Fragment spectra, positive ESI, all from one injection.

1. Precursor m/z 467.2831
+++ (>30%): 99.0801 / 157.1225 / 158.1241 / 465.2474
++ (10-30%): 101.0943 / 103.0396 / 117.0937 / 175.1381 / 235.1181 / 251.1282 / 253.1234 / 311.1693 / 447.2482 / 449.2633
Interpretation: Best ion formula, uncertain: C22H43O10+. Another ion of the same compound would help confirm this. RT = 259 s

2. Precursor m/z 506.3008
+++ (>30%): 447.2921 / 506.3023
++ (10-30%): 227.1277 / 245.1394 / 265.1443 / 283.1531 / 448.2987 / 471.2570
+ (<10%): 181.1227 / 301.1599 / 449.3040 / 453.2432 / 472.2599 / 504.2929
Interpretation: Formula candidates: C30H40N3O4+ 0.11. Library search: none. RT = 264 s

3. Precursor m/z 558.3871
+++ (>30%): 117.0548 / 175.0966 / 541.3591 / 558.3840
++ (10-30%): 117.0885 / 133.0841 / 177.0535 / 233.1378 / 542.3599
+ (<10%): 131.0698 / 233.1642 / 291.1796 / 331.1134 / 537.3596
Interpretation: Losses from the precursor: NH3 to 541.3591. Low-mass fragments fit 117.0548 C5H9O3+. Formula candidates: C32H52N3O5+ 0.41. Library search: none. RT = 278 s

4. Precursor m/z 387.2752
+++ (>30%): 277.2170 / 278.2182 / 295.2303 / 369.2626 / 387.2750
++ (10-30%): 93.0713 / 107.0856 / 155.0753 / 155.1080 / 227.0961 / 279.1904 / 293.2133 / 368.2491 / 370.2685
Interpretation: Best ion formula, uncertain: C21H39O6+. RT = 321 s

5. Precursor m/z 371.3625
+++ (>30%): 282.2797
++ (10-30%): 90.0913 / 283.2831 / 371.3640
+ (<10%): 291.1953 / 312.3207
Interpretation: Low-mass fragments fit 90.0913 C4H12NO+. Formula candidates: C22H47N2O2+ 0.30. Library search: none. RT = 361 s

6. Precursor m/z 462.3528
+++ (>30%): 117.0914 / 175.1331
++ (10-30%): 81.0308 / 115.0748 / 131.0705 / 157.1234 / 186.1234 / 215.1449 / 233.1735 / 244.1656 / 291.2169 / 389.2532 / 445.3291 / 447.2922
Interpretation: Formula candidates: C23H48N3O6+ 0.23. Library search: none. RT = 397 s

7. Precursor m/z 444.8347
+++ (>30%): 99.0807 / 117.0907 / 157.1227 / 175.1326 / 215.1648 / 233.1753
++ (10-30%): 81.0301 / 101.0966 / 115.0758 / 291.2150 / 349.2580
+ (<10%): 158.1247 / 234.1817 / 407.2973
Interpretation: Low-mass fragments fit 157.1227 C9H17O2+, 101.0966 C6H13O+. No formula scored well. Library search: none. RT = 451 s

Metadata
Organism listed for the study: Homo sapiens
Acquired on: maXis
Preparation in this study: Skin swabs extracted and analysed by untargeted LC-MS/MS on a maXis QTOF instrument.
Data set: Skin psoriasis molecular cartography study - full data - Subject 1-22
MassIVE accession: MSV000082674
